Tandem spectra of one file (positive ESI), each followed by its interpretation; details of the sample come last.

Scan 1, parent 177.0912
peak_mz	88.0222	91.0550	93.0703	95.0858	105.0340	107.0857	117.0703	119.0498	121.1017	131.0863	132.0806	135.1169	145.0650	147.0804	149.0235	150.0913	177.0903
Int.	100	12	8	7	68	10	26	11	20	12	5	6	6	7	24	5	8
assignment	-	C7H7+	C7H9+	C7H11+	C7H5O+	C8H11+	C9H9+	C8H7O+	C9H13+	C10H11+	-	-	C10H9O+	C10H11O+	-	-	C11H13O2+ precursor
Call: The ion is C11H13O2+. Estimated probability 0.93. tR 20.2 min.

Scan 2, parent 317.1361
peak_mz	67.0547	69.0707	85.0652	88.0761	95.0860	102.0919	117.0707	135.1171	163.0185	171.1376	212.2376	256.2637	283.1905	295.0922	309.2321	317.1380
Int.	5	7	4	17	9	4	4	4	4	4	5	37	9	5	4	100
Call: Fragments with one fitting formula: 135.1171 C10H15+, 117.0707 C9H9+, 102.0919 C5H12NO+, 95.0860 C7H11+, 88.0761 C4H10NO+, 85.0652 C5H9O+, 67.0547 C5H7+. Formula: undetermined. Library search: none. tR 20.2 min.

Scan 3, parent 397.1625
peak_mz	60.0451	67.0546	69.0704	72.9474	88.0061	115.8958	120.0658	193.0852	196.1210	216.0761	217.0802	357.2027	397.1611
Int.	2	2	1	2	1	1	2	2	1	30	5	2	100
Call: Fragments with one fitting formula: 120.0658 C4H10NO3+, 67.0546 C5H7+. Formula: undetermined. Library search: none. tR 20.2 min.

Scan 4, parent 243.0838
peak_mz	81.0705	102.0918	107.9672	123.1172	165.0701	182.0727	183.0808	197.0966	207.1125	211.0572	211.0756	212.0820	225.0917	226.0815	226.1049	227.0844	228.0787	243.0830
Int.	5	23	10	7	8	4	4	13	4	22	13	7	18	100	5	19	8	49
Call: Precursor loses CH4O to 211.0572. Formula: undetermined. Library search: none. tR 20.2 min.

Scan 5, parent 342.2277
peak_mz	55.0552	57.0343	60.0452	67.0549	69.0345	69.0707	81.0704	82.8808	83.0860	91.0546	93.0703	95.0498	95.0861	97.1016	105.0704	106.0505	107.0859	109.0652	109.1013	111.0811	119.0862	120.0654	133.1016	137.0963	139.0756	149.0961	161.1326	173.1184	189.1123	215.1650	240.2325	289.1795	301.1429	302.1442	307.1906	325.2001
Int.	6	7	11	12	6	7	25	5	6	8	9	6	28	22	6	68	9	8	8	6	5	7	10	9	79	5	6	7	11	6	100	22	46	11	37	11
assignment	C4H7+	C3H5O+	-	C5H7+	C4H5O+	C5H9+	C6H9+	-	C6H11+	C7H7+	C7H9+	C6H7O+	C7H11+	C7H13+	C8H9+	-	C8H11+	C7H9O+	C8H13+	C7H11O+	C9H11+	-	C10H13+	C9H13O+	C8H11O2+	C10H13O+	C12H17+	C9H17O3+	C9H17O4+	C12H23O3+	C15H30NO+	-	-	-	-	-
Call: Ion formula probably C18H32NO5+. Estimated probability 0.82. tR 20.2 min.

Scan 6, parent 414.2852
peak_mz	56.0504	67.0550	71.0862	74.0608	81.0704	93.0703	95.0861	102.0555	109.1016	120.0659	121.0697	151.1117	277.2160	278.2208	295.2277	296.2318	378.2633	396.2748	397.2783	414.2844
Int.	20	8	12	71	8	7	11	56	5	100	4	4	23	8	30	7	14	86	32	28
assignment	C3H6N+	C5H7+	C5H11+	C3H8NO+	C6H9+	C7H9+	C7H11+	C4H8NO2+	C8H13+	C4H10NO3+	-	C10H15O+	-	-	C18H31O3+	-	-	-	-	C22H40NO6+ precursor
Call: Ion C22H40NO6+, likely [M+H]+ of C22H39NO6; structure open. Estimated probability 0.87. tR 20.2 min.

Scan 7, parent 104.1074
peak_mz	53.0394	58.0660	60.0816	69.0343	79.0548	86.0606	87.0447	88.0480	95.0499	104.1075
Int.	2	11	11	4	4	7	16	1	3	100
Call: The ion is C5H14NO+. tR 20.2 min.

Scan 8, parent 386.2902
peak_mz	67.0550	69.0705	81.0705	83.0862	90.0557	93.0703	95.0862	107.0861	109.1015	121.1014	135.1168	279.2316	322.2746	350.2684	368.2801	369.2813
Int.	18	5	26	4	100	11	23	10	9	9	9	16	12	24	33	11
assignment	C5H7+	C5H9+	C6H9+	C6H11+	C3H8NO2+	C7H9+	C7H11+	C8H11+	C8H13+	C9H13+	C10H15+	-	C20H36NO2+	-	C21H38NO4+	-
Call: A weak lead: FA 18:1;O2 amide of alanine, C21H39NO5, [M+H]+. Estimated probability 0.60. tR 20.3 min.

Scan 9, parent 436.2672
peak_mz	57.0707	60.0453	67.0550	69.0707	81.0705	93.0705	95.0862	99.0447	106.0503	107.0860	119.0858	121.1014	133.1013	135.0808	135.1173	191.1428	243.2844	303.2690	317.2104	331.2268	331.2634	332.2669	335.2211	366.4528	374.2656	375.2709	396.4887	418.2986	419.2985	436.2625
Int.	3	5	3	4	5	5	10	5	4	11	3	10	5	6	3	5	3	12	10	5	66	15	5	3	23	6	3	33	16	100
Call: Fragments with one fitting formula: 135.0808 C9H11O+, 133.1013 C10H13+, 121.1014 C9H13+, 119.0858 C9H11+, 107.0860 C8H11+, 106.0503 C3H8NO3+, 99.0447 C5H7O2+, 95.0862 C7H11+, 93.0705 C7H9+, 81.0705 C6H9+. Formula: undetermined. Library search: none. tR 20.3 min.

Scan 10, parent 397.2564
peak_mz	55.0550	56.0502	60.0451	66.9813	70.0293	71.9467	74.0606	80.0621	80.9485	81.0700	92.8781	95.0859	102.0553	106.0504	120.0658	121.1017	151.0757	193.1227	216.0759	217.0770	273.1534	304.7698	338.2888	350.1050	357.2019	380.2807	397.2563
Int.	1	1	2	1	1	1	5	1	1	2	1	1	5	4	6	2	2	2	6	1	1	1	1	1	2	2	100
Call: Fragments with one fitting formula: 121.1017 C9H13+, 120.0658 C4H10NO3+, 106.0504 C3H8NO3+, 102.0553 C4H8NO2+, 95.0859 C7H11+, 81.0700 C6H9+, 74.0606 C3H8NO+, 70.0293 C3H4NO+, 60.0451 C2H6NO+. Formula: undetermined. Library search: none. tR 20.3 min.

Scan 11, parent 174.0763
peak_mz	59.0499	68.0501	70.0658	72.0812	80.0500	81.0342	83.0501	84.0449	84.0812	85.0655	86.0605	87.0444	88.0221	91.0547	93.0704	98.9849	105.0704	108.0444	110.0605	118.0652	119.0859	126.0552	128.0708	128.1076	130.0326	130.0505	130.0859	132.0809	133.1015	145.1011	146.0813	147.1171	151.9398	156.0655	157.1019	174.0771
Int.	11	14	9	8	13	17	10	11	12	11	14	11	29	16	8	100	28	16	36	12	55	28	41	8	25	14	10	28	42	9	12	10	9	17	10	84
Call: Ion formula probably C7H12NO4+. tR 20.3 min.

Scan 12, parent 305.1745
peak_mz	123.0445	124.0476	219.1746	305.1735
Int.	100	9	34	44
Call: Precursor loses C3H2O3 to 219.1746. Fragments with one fitting formula: 123.0445 C7H7O2+. Formula: undetermined. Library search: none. tR 20.3 min.

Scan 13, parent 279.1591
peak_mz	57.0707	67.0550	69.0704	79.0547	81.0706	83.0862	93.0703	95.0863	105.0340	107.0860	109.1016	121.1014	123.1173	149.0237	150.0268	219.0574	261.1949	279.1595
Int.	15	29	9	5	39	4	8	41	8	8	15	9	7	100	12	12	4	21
assignment	C4H9+	C5H7+	C5H9+	C6H7+	C6H9+	C6H11+	C7H9+	C7H11+	C7H5O+	C8H11+	C8H13+	C9H13+	C9H15+	C8H5O3+	-	-	-	C16H23O4+ precursor
Call: Ion C16H23O4+, likely [M+H]+ of C16H22O4; structure open. Likely class: Benzene and substituted derivatives. Estimated probability 0.98. tR 20.3 min.
Chance of each structure for C16H22O4 [M+H]+: Dibutyl phthalate, CCCCOC(=O)c1ccccc1C(=O)OCCCC 0.30; Diisobutyl phthalate, CC(C)COC(=O)c1ccccc1C(=O)OCC(C)C 0.06; none of these 0.64

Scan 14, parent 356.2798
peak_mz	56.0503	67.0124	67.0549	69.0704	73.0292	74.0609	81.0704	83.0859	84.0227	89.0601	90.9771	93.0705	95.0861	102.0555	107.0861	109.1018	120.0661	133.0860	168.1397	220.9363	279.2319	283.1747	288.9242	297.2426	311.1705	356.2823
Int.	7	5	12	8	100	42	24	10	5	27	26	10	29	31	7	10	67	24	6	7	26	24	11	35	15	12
assignment	C3H6N+	-	C5H7+	C5H9+	C3H5O2+	C3H8NO+	C6H9+	C6H11+	-	-	-	C7H9+	C7H11+	C4H8NO2+	C8H11+	C8H13+	C4H10NO3+	-	C10H18NO+	-	-	-	-	-	-	C20H38NO4+ precursor
Call: Likely the lipid FA 17:1 amide of serine (C20H37NO4, [M+H]+). Estimated probability 0.72. tR 20.3 min.

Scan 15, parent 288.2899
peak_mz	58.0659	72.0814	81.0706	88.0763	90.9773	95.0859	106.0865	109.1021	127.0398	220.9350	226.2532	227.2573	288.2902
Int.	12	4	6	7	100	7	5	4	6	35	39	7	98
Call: The ion is C17H38NO2+. tR 20.3 min.

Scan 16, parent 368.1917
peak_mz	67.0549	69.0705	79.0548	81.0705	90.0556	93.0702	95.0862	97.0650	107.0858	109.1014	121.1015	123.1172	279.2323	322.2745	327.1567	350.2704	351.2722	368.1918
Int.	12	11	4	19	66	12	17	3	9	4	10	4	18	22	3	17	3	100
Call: Fragments with one fitting formula: 123.1172 C9H15+, 121.1015 C9H13+, 109.1014 C8H13+, 107.0858 C8H11+, 95.0862 C7H11+, 93.0702 C7H9+, 90.0556 C3H8NO2+, 81.0705 C6H9+, 79.0548 C6H7+, 69.0705 C5H9+, 67.0549 C5H7+. Formula: undetermined. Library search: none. tR 20.3 min.

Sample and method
Sample origin: Cyrtopodium glutiniferum
Mass spectrometer: Q Exactive Plus
Preparation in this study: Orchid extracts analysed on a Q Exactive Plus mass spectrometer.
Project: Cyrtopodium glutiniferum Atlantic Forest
